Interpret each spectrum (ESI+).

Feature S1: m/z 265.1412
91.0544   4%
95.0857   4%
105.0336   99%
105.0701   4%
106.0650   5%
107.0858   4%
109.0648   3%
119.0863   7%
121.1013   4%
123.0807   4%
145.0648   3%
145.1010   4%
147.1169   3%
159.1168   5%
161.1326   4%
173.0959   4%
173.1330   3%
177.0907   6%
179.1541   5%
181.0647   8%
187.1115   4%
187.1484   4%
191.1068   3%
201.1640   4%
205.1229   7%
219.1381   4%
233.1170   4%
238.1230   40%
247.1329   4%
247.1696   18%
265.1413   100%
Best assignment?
A weak lead: FA 12:2;O2 methyl ester, C13H22O4, [M+Na]+. This ion alone may not settle the call. Confidence 0.51. Retention 9.0 min.
Peaks: 265.1413 = C13H22NaO4+ precursor; 205.1229 = C13H17O2+; 177.0907 = C11H13O2+; 159.1168 = C12H15+; 145.1010 = C11H13+; 123.0807 = C8H11O+; 121.1013 = C9H13+; 119.0863 = C9H11+; 107.0858 = C8H11+; 105.0336 = C7H5O+; 91.0544 = C7H7+

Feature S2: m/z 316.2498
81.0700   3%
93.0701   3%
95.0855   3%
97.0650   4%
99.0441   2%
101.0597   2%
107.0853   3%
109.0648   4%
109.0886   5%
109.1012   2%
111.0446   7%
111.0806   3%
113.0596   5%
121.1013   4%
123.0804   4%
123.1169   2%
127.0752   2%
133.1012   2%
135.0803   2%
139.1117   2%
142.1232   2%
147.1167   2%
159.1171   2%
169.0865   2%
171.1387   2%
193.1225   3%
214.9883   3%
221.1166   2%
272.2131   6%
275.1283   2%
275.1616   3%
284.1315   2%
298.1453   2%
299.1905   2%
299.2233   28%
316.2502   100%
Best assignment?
Best ion formula, uncertain: C18H30N5+. Confidence 0.57. Retention 9.0 min.
Peaks: 316.2502 = C18H30N5+ precursor; 299.2233 = C18H27N4+; 272.2131 = C17H26N3+; 159.1171 = C12H15+; 147.1167 = C11H15+; 133.1012 = C10H13+; 123.1169 = C9H15+; 121.1013 = C9H13+; 109.1012 = C8H13+; 107.0853 = C8H11+; 95.0855 = C7H11+; 93.0701 = C7H9+; 81.0700 = C6H9+

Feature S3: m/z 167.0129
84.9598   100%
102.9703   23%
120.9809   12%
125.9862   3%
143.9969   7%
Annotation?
Reads as inorganic or metal-containing ion. Confidence 0.80. Retention 9.0 min.

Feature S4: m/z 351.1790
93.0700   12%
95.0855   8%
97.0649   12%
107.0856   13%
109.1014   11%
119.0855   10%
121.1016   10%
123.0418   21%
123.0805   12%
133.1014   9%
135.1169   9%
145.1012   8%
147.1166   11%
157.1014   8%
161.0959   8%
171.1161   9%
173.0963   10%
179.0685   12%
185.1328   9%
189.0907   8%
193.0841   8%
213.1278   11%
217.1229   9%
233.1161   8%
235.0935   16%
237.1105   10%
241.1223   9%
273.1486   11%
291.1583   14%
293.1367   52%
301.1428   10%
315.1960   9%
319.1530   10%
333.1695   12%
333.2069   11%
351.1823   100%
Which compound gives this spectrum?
Neutral losses: H2O to 333.1695, CH4O to 319.1530, C2H4O2 to 291.1583, C6H12O6 to 171.1161. Small ions: 157.1014 C12H13+, 147.1166 C11H15+, 145.1012 C11H13+, 135.1169 C10H15+, 133.1014 C10H13+, 123.0805 C8H11O+, 121.1016 C9H13+, 119.0855 C9H11+, 109.1014 C8H13+, 107.0856 C8H11+, 97.0649 C6H9O+, 95.0855 C7H11+, 93.0700 C7H9+. No confident formula. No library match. Retention 9.0 min.

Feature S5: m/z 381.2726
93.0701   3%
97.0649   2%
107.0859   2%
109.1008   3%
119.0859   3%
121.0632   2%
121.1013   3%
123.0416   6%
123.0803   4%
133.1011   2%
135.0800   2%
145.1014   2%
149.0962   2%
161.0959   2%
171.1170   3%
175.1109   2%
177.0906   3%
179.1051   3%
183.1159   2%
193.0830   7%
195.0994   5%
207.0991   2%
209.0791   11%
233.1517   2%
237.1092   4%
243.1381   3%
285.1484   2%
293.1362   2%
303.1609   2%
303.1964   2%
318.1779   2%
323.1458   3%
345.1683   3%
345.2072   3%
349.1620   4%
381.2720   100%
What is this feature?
Ion C19H38N2NaO4+, likely [M+Na]+ of C19H38N2O4; structure open. This ion alone may not settle the call. Confidence 0.79. Retention 9.0 min.
Peaks: 381.2720 = C19H38N2NaO4+ precursor; 237.1092 = C11H18NaO4+; 233.1517 = C13H22NaO2+; 209.0791 = C9H14NaO4+; 207.0991 = C10H16NaO3+; 195.0994 = C9H16NaO3+; 193.0830 = C9H14NaO3+; 179.1051 = C9H16NaO2+; 177.0906 = C11H13O2+; 175.1109 = C12H15O+; 171.1170 = C13H15+; 161.0959 = C11H13O+; 149.0962 = C10H13O+; 145.1014 = C11H13+; 135.0800 = C9H11O+; 133.1011 = C10H13+; 123.0803 = C8H11O+; 123.0416 = C5H8NaO2+; 121.1013 = C9H13+; 121.0632 = C6H10NaO+; 119.0859 = C9H11+; 109.1008 = C8H13+; 107.0859 = C8H11+; 97.0649 = C6H9O+; 93.0701 = C7H9+

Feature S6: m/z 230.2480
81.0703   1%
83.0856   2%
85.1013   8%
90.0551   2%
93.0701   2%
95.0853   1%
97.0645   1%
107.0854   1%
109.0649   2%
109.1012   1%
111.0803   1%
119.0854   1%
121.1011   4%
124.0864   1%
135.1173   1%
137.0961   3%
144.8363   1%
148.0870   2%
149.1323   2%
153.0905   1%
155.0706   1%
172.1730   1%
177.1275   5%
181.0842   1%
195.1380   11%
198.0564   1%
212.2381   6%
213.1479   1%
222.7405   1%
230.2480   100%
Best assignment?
Best ion formula, uncertain: C14H32NO+. Retention 9.1 min.

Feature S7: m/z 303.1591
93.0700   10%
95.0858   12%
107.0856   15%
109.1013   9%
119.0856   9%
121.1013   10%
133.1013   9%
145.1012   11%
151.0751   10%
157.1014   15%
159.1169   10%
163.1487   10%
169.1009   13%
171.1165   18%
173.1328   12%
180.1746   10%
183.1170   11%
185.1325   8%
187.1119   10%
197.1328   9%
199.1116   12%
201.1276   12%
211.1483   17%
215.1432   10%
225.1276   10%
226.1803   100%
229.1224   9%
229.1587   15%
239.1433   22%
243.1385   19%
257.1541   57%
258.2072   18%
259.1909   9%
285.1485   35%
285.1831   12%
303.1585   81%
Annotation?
Ion formula C18H23O4+; adduct and structure open. Confidence 1.00. Retention 9.1 min.
Peaks: 303.1585 = C18H23O4+ precursor; 285.1485 = C18H21O3+; 257.1541 = C17H21O2+; 243.1385 = C16H19O2+; 239.1433 = C17H19O+; 229.1587 = C16H21O+; 229.1224 = C15H17O2+; 225.1276 = C16H17O+; 215.1432 = C15H19O+; 211.1483 = C16H19+; 201.1276 = C14H17O+; 199.1116 = C14H15O+; 197.1328 = C15H17+; 187.1119 = C13H15O+; 185.1325 = C14H17+; 183.1170 = C14H15+; 173.1328 = C13H17+; 171.1165 = C13H15+; 169.1009 = C13H13+; 163.1487 = C12H19+; 159.1169 = C12H15+; 157.1014 = C12H13+; 151.0751 = C9H11O2+; 145.1012 = C11H13+; 133.1013 = C10H13+; 121.1013 = C9H13+; 119.0856 = C9H11+; 109.1013 = C8H13+; 107.0856 = C8H11+; 95.0858 = C7H11+; 93.0700 = C7H9+

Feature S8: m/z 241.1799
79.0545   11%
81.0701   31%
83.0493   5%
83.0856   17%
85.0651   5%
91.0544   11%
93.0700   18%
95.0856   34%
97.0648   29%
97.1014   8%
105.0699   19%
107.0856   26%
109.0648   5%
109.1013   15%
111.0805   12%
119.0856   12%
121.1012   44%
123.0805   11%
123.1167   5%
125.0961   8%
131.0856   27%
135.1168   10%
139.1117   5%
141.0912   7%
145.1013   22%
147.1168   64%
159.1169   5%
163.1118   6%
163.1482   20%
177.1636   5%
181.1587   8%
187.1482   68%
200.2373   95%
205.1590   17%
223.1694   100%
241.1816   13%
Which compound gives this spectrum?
A weak lead: FA 14:2;O, C14H24O3, [M+H]+. Confidence 0.51. Retention 9.1 min.
Peaks: 241.1816 = C14H25O3+ precursor; 223.1694 = C14H23O2+; 205.1590 = C14H21O+; 187.1482 = C14H19+; 181.1587 = C12H21O+; 177.1636 = C13H21+; 163.1482 = C12H19+; 163.1118 = C11H15O+; 159.1169 = C12H15+; 147.1168 = C11H15+; 145.1013 = C11H13+; 141.0912 = C8H13O2+; 139.1117 = C9H15O+; 135.1168 = C10H15+; 131.0856 = C10H11+; 125.0961 = C8H13O+; 123.1167 = C9H15+; 123.0805 = C8H11O+; 121.1012 = C9H13+; 119.0856 = C9H11+; 111.0805 = C7H11O+; 109.1013 = C8H13+; 109.0648 = C7H9O+; 107.0856 = C8H11+; 105.0699 = C8H9+; 97.1014 = C7H13+; 97.0648 = C6H9O+; 95.0856 = C7H11+; 93.0700 = C7H9+; 91.0544 = C7H7+; 85.0651 = C5H9O+; 83.0856 = C6H11+; 83.0493 = C5H7O+; 81.0701 = C6H9+; 79.0545 = C6H7+

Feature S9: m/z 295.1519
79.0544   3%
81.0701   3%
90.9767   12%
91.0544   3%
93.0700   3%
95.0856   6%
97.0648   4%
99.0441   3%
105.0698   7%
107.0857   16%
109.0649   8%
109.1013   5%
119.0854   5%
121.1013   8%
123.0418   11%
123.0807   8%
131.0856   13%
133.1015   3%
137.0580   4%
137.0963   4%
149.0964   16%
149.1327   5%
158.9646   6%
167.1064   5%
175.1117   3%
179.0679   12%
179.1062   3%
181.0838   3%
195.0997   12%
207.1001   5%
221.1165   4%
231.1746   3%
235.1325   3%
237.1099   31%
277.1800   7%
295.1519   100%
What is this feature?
Ion C14H24NaO5+, likely [M+Na]+ of C14H24O5; structure open. This scan alone may not settle the call. Confidence 0.71. Retention 9.2 min.
Peaks: 295.1519 = C14H24NaO5+ precursor; 237.1099 = C11H18NaO4+; 235.1325 = C14H19O3+; 221.1165 = C13H17O3+; 207.1001 = C10H16NaO3+; 195.0997 = C9H16NaO3+; 181.0838 = C8H14NaO3+; 179.1062 = C11H15O2+; 179.0679 = C8H12NaO3+; 175.1117 = C12H15O+; 167.1064 = C10H15O2+; 149.1327 = C11H17+; 149.0964 = C10H13O+; 137.0963 = C9H13O+; 137.0580 = C6H10NaO2+; 133.1015 = C10H13+; 131.0856 = C10H11+; 123.0807 = C8H11O+; 123.0418 = C5H8NaO2+; 121.1013 = C9H13+; 119.0854 = C9H11+; 109.1013 = C8H13+; 109.0649 = C7H9O+; 107.0857 = C8H11+; 105.0698 = C8H9+; 99.0441 = C5H7O2+; 97.0648 = C6H9O+; 95.0856 = C7H11+; 93.0700 = C7H9+; 91.0544 = C7H7+; 81.0701 = C6H9+; 79.0544 = C6H7+

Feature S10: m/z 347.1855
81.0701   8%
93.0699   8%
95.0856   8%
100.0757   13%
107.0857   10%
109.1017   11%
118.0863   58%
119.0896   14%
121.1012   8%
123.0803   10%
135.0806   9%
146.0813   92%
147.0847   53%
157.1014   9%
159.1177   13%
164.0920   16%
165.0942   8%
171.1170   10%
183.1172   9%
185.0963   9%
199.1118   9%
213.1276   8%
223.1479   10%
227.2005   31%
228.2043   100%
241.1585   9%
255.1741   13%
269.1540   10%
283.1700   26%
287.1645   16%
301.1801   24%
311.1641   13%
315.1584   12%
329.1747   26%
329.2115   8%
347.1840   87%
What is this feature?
Best ion formula, uncertain: C20H27O5+. Retention 9.2 min.

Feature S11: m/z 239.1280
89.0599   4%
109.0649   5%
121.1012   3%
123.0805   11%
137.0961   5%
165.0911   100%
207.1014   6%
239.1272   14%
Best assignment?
Ion C13H19O4+, likely [M+H]+ of C13H18O4; structure open. Confidence 0.76. Retention 9.2 min.
Peaks: 239.1272 = C13H19O4+ precursor; 207.1014 = C12H15O3+; 165.0911 = C10H13O2+; 137.0961 = C9H13O+; 123.0805 = C8H11O+; 109.0649 = C7H9O+; 89.0599 = C4H9O2+

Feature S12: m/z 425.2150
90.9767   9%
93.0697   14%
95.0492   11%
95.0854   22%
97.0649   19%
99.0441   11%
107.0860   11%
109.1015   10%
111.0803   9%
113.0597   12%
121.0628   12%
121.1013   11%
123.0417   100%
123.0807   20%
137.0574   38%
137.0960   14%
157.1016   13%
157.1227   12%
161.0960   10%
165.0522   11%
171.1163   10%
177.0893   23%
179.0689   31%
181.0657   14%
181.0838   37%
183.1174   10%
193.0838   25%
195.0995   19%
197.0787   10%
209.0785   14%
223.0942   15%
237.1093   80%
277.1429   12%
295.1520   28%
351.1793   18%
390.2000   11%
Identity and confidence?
Ion C20H34NaO8+, likely [M+Na]+ of C20H34O8; structure open. Confidence 0.79. Retention 9.2 min.
Peaks: 295.1520 = C14H24NaO5+; 237.1093 = C11H18NaO4+; 223.0942 = C10H16NaO4+; 209.0785 = C9H14NaO4+; 197.0787 = C8H14NaO4+; 195.0995 = C9H16NaO3+; 193.0838 = C9H14NaO3+; 183.1174 = C14H15+; 181.0838 = C8H14NaO3+; 181.0657 = C13H9O+; 179.0689 = C8H12NaO3+; 177.0893 = C9H14NaO2+; 171.1163 = C13H15+; 165.0522 = C7H10NaO3+; 161.0960 = C11H13O+; 157.1227 = C9H17O2+; 157.1016 = C12H13+; 137.0960 = C9H13O+; 137.0574 = C6H10NaO2+; 123.0807 = C8H11O+; 123.0417 = C5H8NaO2+; 121.1013 = C9H13+; 121.0628 = C6H10NaO+; 113.0597 = C6H9O2+; 111.0803 = C7H11O+; 109.1015 = C8H13+; 107.0860 = C8H11+; 99.0441 = C5H7O2+; 97.0649 = C6H9O+; 95.0854 = C7H11+; 95.0492 = C6H7O+; 93.0697 = C7H9+

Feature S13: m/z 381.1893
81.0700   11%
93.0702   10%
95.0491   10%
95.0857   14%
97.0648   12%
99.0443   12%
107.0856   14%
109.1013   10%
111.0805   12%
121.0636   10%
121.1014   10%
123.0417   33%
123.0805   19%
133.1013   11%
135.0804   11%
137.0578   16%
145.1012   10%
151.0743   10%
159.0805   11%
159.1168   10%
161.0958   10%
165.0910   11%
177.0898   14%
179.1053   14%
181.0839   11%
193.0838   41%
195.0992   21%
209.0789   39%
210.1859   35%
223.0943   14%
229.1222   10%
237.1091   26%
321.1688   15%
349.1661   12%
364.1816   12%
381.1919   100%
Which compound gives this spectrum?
Neutral losses: C2H4O2 to 321.1688. Small ions: 161.0958 C11H13O+, 159.1168 C12H15+, 145.1012 C11H13+, 135.0804 C9H11O+, 133.1013 C10H13+, 123.0805 C8H11O+, 121.1014 C9H13+, 111.0805 C7H11O+, 109.1013 C8H13+, 107.0856 C8H11+, 99.0443 C5H7O2+, 97.0648 C6H9O+, 95.0857 C7H11+, 95.0491 C6H7O+, 93.0702 C7H9+, 81.0700 C6H9+. No confident formula. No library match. Retention 9.3 min.

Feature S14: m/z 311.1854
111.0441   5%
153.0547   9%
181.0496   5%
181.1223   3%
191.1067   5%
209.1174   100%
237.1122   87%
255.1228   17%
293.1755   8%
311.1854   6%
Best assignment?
Ion C17H27O5+, likely [M+H]+ of C17H26O5; structure open. Confidence 0.83. Retention 9.3 min.
Peaks: 311.1854 = C17H27O5+ precursor; 293.1755 = C17H25O4+; 255.1228 = C13H19O5+; 237.1122 = C13H17O4+; 209.1174 = C12H17O3+; 191.1067 = C12H15O2+; 181.0496 = C9H9O4+; 153.0547 = C8H9O3+; 111.0441 = C6H7O2+

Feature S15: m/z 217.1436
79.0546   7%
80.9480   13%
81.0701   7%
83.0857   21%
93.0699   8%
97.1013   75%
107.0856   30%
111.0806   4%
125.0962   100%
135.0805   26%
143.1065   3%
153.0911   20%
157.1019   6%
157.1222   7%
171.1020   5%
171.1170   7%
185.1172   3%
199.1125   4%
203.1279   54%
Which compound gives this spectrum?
Likely Dimethyl azelate, COC(=O)CCCCCCCC(=O)OC (C11H20O4, [M+H]+). Class: Fatty Acyls. Confidence 0.71. Retention 9.3 min.
Peaks: 203.1279 = C10H19O4+; 171.1020 = C9H15O3+; 157.1222 = C9H17O2+ (*CCCCCCCC(=O)OC); 153.0911 = C9H13O2+; 135.0805 = C9H11O+; 125.0962 = C8H13O+; 111.0806 = C7H11O+; 107.0856 = C8H11+; 97.1013 = C7H13+; 93.0699 = C7H9+; 83.0857 = C6H11+; 81.0701 = C6H9+; 79.0546 = C6H7+
Candidates for C11H20O4 [M+H]+, with the chance of each: Dimethyl azelate, COC(=O)CCCCCCCC(=O)OC, p=0.71; 10-Methoxy-10-oxodecanoic acid, COC(=O)CCCCCCCCC(=O)O, p=0.04; not listed, p=0.25

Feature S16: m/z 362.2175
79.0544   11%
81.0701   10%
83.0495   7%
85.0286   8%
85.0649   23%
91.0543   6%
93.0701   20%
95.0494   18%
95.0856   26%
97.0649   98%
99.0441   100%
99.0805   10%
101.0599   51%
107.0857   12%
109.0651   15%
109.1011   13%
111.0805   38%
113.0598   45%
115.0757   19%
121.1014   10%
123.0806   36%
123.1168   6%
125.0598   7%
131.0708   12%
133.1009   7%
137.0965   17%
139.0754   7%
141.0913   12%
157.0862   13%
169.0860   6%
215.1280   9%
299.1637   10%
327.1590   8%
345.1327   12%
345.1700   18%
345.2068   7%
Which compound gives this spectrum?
Ion C17H32NO7+, likely [M+NH4]+ of C17H28O7; structure open. Confidence 0.76. Retention 9.3 min.
Peaks: 215.1280 = C11H19O4+; 169.0860 = C9H13O3+; 157.0862 = C8H13O3+; 141.0913 = C8H13O2+; 139.0754 = C8H11O2+; 137.0965 = C9H13O+; 133.1009 = C10H13+; 131.0708 = C6H11O3+; 125.0598 = C7H9O2+; 123.1168 = C9H15+; 123.0806 = C8H11O+; 121.1014 = C9H13+; 115.0757 = C6H11O2+; 113.0598 = C6H9O2+; 111.0805 = C7H11O+; 109.1011 = C8H13+; 109.0651 = C7H9O+; 107.0857 = C8H11+; 101.0599 = C5H9O2+; 99.0805 = C6H11O+; 99.0441 = C5H7O2+; 97.0649 = C6H9O+; 95.0856 = C7H11+; 95.0494 = C6H7O+; 93.0701 = C7H9+; 91.0543 = C7H7+; 85.0649 = C5H9O+; 85.0286 = C4H5O2+; 83.0495 = C5H7O+; 81.0701 = C6H9+; 79.0544 = C6H7+

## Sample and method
Source given for the study: environmental samples
Acquired on: Q Exactive
Extract: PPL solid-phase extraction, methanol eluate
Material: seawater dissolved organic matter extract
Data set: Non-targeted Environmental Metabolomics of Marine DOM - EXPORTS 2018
